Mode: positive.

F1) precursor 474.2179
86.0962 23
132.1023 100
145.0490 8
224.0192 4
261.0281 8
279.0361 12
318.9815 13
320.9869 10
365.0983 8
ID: Low-mass fragments fit 132.1023 C6H14NO2+, 86.0962 C5H12N+. Possible markers: 86.0962 (leucine or isoleucine immonium). tR 0.4 min.

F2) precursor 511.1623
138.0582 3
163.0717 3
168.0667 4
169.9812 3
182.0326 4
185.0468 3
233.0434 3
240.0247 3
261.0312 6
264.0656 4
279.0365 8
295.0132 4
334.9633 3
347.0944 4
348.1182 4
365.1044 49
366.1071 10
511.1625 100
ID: Assigned ions: 365.1044 C12H22NaO11+, 295.0132 C5H11O14+. Likely formula C18H32O15 ([M+Na]+, ion C18H32NaO15+). (p = 0.81). tR 0.4 min.

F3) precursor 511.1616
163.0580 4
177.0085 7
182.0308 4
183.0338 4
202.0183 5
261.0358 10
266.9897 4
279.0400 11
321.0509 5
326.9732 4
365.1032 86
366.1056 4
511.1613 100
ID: The ion is C18H32NaO15+. A better scan would help confirm this. tR 0.4 min.

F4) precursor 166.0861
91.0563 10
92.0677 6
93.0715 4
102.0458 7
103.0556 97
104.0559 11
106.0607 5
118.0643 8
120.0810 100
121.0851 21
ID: The ion is C9H12NO2+. A better scan would help confirm this. tR 0.5 min.

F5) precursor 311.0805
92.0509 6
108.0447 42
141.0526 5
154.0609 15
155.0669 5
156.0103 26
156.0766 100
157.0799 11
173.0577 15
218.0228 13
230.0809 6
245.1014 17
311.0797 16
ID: Main product ions: 156.0766 C6H10N3O2+, 108.0447 C6H6NO+. [M+H]+ of C12H14N4O4S, probably Sulfadimethoxine, COc1cc(NS(=O)(=O)c2ccc(N)cc2)nc(OC)n1. Likely class: Benzene and substituted derivatives. (p = 0.78). tR 3.9 min.
Possible structures for C12H14N4O4S [M+H]+ (probability): Sulfadimethoxine, COc1cc(NS(=O)(=O)c2ccc(N)cc2)nc(OC)n1, p=0.78; sulphamoprine, COc1cc(OC)nc(NS(=O)(=O)c2ccc(N)cc2)n1, p=0.09; Sulfadoxine, COc1ncnc(NS(=O)(=O)c2ccc(N)cc2)c1OC, p=0.05; other, p=0.08

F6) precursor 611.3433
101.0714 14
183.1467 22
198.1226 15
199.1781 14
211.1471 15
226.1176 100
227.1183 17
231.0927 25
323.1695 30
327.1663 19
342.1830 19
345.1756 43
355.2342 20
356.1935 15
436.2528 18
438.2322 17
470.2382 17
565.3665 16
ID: Low-mass fragments fit 101.0714 C4H9N2O+. tR 3.9 min.

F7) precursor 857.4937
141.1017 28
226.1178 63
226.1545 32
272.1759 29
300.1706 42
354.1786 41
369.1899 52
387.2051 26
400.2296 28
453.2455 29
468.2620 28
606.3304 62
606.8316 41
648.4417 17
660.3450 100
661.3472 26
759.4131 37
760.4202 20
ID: No annotation. tR 4.0 min.

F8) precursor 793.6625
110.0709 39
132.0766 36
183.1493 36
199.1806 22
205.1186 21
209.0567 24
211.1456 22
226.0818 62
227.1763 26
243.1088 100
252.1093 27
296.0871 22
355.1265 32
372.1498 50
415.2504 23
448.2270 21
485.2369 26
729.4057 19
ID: Low-mass fragments fit 110.0709 C5H8N3+. Possible markers: 110.0709 (histidine immonium). tR 4.0 min.

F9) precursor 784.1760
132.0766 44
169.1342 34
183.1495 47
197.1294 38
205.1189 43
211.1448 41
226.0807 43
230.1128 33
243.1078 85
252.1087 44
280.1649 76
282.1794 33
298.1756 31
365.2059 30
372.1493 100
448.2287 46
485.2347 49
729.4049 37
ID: Low-mass fragments fit 169.1342 C9H17N2O+. tR 4.0 min.

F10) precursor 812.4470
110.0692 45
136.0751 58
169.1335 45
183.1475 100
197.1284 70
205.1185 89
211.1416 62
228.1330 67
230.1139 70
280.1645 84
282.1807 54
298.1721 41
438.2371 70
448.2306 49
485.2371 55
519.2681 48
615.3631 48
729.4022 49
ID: Low-mass fragments fit 169.1335 C9H17N2O+. tR 4.1 min.

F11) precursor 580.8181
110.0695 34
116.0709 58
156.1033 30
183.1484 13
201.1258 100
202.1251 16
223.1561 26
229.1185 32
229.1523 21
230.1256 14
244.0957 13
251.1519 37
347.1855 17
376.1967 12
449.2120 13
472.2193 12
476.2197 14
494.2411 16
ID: Low-mass fragments fit 116.0709 C5H10NO2+. tR 4.1 min.

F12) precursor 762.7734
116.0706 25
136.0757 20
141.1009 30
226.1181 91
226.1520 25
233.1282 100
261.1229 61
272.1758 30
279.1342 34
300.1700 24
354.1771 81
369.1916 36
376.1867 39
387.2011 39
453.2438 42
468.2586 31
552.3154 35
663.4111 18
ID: Low-mass fragments fit 136.0757 C8H10NO+, 116.0706 C5H10NO2+. Possible markers: 136.0757 (tyrosine immonium). tR 4.3 min.

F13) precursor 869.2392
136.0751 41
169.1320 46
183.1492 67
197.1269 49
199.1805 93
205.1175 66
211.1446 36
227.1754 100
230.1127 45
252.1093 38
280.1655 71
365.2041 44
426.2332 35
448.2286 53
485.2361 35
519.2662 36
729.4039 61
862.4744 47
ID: Not annotated. tR 4.3 min.

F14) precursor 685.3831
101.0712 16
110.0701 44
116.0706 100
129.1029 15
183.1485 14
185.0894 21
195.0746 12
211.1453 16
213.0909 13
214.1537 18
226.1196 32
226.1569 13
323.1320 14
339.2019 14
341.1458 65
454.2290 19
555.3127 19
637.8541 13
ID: Low-mass fragments fit 129.1029 C6H13N2O+, 116.0706 C5H10NO2+, 101.0712 C4H9N2O+. tR 4.4 min.

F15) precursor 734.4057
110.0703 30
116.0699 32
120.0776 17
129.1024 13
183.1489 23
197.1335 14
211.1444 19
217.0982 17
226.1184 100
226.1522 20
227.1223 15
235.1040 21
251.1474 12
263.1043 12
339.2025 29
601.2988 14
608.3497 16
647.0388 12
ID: Low-mass fragments fit 129.1024 C6H13N2O+, 116.0699 C5H10NO2+. tR 4.5 min.

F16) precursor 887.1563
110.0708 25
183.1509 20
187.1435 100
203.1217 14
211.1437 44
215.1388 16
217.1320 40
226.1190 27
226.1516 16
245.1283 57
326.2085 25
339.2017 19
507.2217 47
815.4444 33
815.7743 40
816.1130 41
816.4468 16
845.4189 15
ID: Low-mass fragments fit 110.0708 C5H8N3+. Possible markers: 110.0708 (histidine immonium). tR 4.8 min.

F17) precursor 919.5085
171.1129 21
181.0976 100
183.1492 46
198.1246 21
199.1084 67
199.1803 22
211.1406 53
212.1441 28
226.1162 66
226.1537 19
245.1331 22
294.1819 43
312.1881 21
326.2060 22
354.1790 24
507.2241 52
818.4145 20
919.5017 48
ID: Tentative composition C51H67N8O8+. (p = 0.59). tR 4.8 min.
Possible structures for C51H66N8O8 [M+H]+ (probability): C=NCCC(=O)N1CCC(C(=O)N(C)C(C(=O)NC2Cc3cc(O)cc(c3)-c3ccc4c(c3)c(c(-c3cnccc3COC)n4CC)CC(C)(C)COC(=O)C3CCCN(N3)C2=O)C(C)C)C1, p=0.08; CCn1c(-c2cnccc2COC)c2c3cc(ccc31)-c1cc(O)cc(c1)CC(NC(=O)C(C(C)C)N(C)C(=O)C1CCN(C(=O)C3CN3C)C1)C(=O)N1CCCC(N1)C(=O)OCC(C)(C)C2, p=0.07; CCn1c(-c2cnccc2COC)c2c3cc(ccc31)-c1cc(O)cc(c1)CC(NC(=O)C(C(C)C)N(C)C(=O)C1CCN(C(=O)C3CN3)CC1)C(=O)N1CCCC(N1)C(=O)OCC(C)(C)C2, p=0.07; CCn1c(-c2cccnc2C(C)OC)c2c3cc(ccc31)-c1cc(O)cc(c1)CC(NC(=O)C(C(C)C)N(C)C(=O)C1CCN(C(=O)C3CN3)C1)C(=O)N1CCCC(N1)C(=O)OCC(C)(C)C2, p=0.06; CCn1c(-c2cccnc2C(C)OC)c2c3cc(ccc31)-c1cc(O)cc(c1)CC(NC(=O)C(C(C)C)N1CCCN(C(=O)C3CN3)CCC1=O)C(=O)N1CCCC(N1)C(=O)OCC(C)(C)C2, p=0.05; other, p=0.67

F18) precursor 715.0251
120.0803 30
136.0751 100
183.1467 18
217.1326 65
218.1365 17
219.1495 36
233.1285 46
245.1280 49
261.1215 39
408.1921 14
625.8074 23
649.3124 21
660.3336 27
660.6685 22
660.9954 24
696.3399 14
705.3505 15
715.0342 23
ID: Neutral losses: 3 H2O to 660.9954. Low-mass fragments fit 120.0803 C8H10N+. Possible markers: 120.0803 (phenylalanine immonium). tR 4.9 min.

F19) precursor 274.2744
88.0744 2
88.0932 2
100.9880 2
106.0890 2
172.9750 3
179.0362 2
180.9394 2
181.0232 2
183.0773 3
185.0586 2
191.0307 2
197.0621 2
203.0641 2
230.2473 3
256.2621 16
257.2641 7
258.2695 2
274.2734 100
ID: The ion is C16H36NO2+. tR 5.3 min.

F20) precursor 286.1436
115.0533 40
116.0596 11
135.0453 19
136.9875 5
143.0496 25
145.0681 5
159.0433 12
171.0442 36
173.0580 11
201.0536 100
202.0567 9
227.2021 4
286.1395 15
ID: The ion is C17H20NO3+. Likely class: Benzodioxoles. A better scan would help confirm this. (p = 0.98). tR 5.5 min.

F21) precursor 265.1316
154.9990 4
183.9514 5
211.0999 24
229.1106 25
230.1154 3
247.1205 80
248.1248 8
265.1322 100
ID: Tentative formulas, best first: C10H22N2O4P+, score 0.12. Neutral losses: H2O to 247.1205, 2 H2O to 229.1106, 3 H2O to 211.0999. tR 6.1 min.

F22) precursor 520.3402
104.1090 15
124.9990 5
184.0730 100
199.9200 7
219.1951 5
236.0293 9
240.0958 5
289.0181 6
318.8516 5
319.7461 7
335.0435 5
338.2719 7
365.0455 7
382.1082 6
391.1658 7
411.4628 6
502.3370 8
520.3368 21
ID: Tentatively the lipid LPC 18:2 (C26H50NO7P, [M+H]+). (p = 0.66). tR 6.4 min.

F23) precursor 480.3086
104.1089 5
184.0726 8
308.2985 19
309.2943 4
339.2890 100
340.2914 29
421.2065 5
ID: The ion is C23H47NO7P+. Likely class: Glycerophospholipids. A better scan would help confirm this. (p = 0.98). tR 6.7 min.

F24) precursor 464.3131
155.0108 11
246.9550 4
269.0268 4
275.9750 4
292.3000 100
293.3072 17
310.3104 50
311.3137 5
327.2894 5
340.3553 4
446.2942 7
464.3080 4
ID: Fragments: 310.3104 C20H40NO+, 292.3000 C20H38N+. Likely formula C23H46NO6P ([M+H]+, ion C23H47NO6P+). Likely class: Glycerophospholipids. (p = 0.78). tR 6.8 min.

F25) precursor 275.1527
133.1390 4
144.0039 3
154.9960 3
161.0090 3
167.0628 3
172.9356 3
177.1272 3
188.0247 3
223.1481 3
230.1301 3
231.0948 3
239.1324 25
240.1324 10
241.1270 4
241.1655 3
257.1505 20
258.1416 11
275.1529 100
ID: Neutral losses: H2S to 241.1655, 2 H2O to 239.1324. tR 7.0 min.

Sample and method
Sample origin: Homo sapiens
Mass spectrometer: maXis
Clinical group: healthy
Method: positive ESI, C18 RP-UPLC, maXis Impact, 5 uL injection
Extract: methanol-water (4:1)
Material: breast milk
